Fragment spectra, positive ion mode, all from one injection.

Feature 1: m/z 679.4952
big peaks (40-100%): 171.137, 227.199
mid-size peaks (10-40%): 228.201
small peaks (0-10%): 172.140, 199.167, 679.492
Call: Likely CCCCCCCCCCCC(=O)OCCOCCOCCOCCOCCOCCOCCOCCOC(=O)CCCCCCC or a close isomer (C36H70O11, [M+H]+). (p = 0.74). tR 8.2 min.
Structure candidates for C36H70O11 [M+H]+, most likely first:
CCCCCCCCCCCC(=O)OCCOCCOCCOCCOCCOCCOCCOCCOC(=O)CCCCCCC, p=0.74
not listed, p=0.26
Assigned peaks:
171.137 C10H19O2+
227.199 C14H27O2+
679.492 C36H71O11+ (precursor)

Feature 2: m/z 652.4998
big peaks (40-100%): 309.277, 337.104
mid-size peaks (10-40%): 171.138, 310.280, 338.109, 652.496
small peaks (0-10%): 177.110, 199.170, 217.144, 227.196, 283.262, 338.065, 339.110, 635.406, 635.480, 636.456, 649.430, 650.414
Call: The ion is C34H70NO10+. tR 7.7 min.

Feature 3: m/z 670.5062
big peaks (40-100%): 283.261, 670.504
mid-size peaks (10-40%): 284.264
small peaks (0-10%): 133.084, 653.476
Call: Likely CCCCCCCCCCCCCCCC(=O)OCCOCCOCCOCCOCCOCCOCCOCCOCCO or a close isomer (C34H68O11, [M+NH4]+). Class: Fatty Acyls. (p = 0.71). tR 7.5 min.
Structure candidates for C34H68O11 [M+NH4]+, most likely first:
CCCCCCCCCCCCCCCC(=O)OCCOCCOCCOCCOCCOCCOCCOCCOCCO, p=0.71
not listed, p=0.29
Assigned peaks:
283.261 C18H35O2+
653.476 C34H69O11+ loss of NH3
670.504 C34H72NO11+ (precursor)

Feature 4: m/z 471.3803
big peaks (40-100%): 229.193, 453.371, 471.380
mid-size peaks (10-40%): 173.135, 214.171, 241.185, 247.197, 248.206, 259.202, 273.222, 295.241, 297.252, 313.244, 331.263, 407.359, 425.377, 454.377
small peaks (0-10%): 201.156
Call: Tentative composition C31H51O3+. (p = 0.84). tR 7.7 min.
Structure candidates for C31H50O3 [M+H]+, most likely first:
Eburicoic acid, C=C(CCC(C(=O)O)C1CCC2(C)C3=C(CCC12C)C1(C)CCC(O)C(C)(C)C1CC3)C(C)C, p=0.15
not listed, p=0.85
Assigned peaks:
229.193 C17H25+
273.222 C19H29O+ loss of C12H22O2
295.241 C22H31+ loss of C9H20O3
331.263 C22H35O2+ loss of C9H16O
425.377 C30H49O+ loss of CH2O2
453.371 C31H49O2+ loss of H2O
471.380 C31H51O3+ (precursor)

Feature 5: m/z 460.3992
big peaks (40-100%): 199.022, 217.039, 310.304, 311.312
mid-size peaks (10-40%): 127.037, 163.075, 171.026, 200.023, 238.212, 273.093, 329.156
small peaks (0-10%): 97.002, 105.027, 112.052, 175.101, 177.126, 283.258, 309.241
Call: The ion is C26H54NO5+. This scan alone may not settle the call. Much of the strong signal is not assigned to this ion. tR 7.4 min.

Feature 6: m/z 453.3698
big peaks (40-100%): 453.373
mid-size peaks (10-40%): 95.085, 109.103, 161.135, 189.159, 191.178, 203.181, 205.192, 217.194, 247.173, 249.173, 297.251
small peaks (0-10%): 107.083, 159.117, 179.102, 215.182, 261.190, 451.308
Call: Tentative composition C31H49O2+. tR 7.7 min.

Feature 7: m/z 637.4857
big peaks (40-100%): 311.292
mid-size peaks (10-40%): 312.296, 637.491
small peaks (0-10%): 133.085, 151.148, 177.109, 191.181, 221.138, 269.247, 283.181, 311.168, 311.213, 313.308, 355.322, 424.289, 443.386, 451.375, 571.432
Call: [M+H]+ of C34H68O10; a weak lead is CCCCCCCCCCCCCCCCCC(=O)OCCOCCOCCOCCOCCOCCOCCOCCO or something close to it. Class: Fatty Acyls. (p = 0.60). tR 8.1 min.
Structure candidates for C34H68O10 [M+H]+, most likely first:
CCCCCCCCCCCCCCCCCC(=O)OCCOCCOCCOCCOCCOCCOCCOCCO, p=0.60
not listed, p=0.40
Assigned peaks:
311.292 C20H39O2+
637.491 C34H69O10+ (precursor)

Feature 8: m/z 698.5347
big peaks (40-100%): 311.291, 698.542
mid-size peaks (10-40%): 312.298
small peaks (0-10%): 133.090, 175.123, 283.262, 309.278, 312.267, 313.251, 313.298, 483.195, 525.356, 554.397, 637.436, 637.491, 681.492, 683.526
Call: [M+NH4]+ of C36H72O11; a weak lead is CCCCCCCCCCCCCCCCCC(=O)OCCOCCOCCOCCOCCOCCOCCOCCOCCO or something close to it. Class: Fatty Acyls. (p = 0.65). tR 8.1 min.
Structure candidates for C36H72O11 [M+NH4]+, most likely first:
CCCCCCCCCCCCCCCCCC(=O)OCCOCCOCCOCCOCCOCCOCCOCCOCCO, p=0.65
not listed, p=0.35
Assigned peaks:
311.291 C20H39O2+
637.491 C34H69O10+ loss of C2H7NO
698.542 C36H76NO11+ (precursor)

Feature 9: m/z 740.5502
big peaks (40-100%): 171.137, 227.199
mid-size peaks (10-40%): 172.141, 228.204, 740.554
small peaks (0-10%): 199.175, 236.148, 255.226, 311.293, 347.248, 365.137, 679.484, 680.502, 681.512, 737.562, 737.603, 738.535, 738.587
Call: C38H78NO12+; most likely C38H74O12 as [M+NH4]+. No structure assigned. (p = 0.76). tR 8.2 min.
Structure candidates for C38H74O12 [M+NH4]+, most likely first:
CCCCCCCCCCCC(=O)OCCOCCOCCOCCOCCOCCOCCOCCOCCOC(=O)CCCCCCC, p=0.51
CCCCCCCCCCCC(=O)OCCOCCOCCOCCOCCOCCOCCOCCOCCOC(=O)C(CC)CCCC, p=0.04
not listed, p=0.45
Assigned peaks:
171.137 C10H19O2+
227.199 C14H27O2+
311.293 C20H39O2+
740.554 C38H78NO12+ (precursor)

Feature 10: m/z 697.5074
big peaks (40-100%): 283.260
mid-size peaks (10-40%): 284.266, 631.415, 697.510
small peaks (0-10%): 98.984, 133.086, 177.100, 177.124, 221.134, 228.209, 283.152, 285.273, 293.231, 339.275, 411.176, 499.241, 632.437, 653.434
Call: Tentative composition C36H73O12+. This ion alone may not settle the call. (p = 0.74). tR 7.5 min.
Assigned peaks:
133.086 C6H13O3+
221.134 C17H17+
283.260 C18H35O2+
697.510 C36H73O12+ (precursor)

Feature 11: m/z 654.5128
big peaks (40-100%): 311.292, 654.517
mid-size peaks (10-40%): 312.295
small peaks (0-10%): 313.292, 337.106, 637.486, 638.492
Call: Likely CCCCCCCCCCCCCCCCCC(=O)OCCOCCOCCOCCOCCOCCOCCOCCO or a close isomer (C34H68O10, [M+NH4]+). Class: Fatty Acyls. (p = 0.72). tR 8.1 min.
Structure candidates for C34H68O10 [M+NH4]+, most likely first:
CCCCCCCCCCCCCCCCCC(=O)OCCOCCOCCOCCOCCOCCOCCOCCO, p=0.72
not listed, p=0.28
Assigned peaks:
311.292 C20H39O2+
637.486 C34H69O10+ loss of NH3
654.517 C34H72NO10+ (precursor)

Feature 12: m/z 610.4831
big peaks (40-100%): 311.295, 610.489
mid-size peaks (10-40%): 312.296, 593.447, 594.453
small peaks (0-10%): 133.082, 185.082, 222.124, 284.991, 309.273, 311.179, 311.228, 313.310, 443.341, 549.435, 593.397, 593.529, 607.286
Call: C32H68NO9+; most likely C32H64O9 as [M+NH4]+. No structure assigned. Class: Fatty Acyls. This scan alone may not settle the call. (p = 0.83). tR 8.1 min.
Structure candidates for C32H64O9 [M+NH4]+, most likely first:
CCCCCCCCCCCCCCCCCC(=O)OCCOCCOCCOCCOCCOCCOCCO, p=0.46
not listed, p=0.54
Assigned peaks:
185.082 C9H13O4+
311.295 C20H39O2+
313.310 C20H41O2+
549.435 C30H61O8+ loss of C2H7NO
594.453 C31H64NO9+ loss of CH4
610.489 C32H68NO9+ (precursor)

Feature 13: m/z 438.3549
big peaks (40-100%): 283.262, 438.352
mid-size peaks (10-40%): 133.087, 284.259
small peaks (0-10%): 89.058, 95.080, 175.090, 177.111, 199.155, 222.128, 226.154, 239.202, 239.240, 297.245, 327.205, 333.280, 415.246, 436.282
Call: Ranked ion formulas (unconfirmed): C26H48NO4+ 0.59. Under C26H48NO4+: fragments: 333.280 C22H37O2+, 297.245 C18H33O3+, 284.259 C17H34NO2+, 283.262 C18H35O2+, 239.202 C15H27O2+. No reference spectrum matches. tR 7.4 min.

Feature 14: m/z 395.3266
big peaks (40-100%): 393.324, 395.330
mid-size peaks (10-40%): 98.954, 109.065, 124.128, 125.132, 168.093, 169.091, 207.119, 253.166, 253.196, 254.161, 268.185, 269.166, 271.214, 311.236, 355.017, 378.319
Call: By mass alone: 125.132 C9H17+. Formula: undetermined. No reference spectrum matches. tR 8.1 min.

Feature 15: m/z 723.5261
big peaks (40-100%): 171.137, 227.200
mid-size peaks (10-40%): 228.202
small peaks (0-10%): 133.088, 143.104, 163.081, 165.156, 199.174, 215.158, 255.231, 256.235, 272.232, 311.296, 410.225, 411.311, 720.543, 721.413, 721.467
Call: Tentative composition C38H75O12+. (p = 0.65). tR 8.2 min.
Assigned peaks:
133.088 C6H13O3+
171.137 C10H19O2+
227.200 C14H27O2+
255.231 C16H31O2+
311.296 C20H39O2+

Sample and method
Source given for the study: environmental samples
Mass spectrometer: maXis
This injection: setting: temperate forest facility; method: reverse phase C18, positive ESI, maXis II; treatment: cadaver decomposition; material: soil swab near human cadaver
Dataset: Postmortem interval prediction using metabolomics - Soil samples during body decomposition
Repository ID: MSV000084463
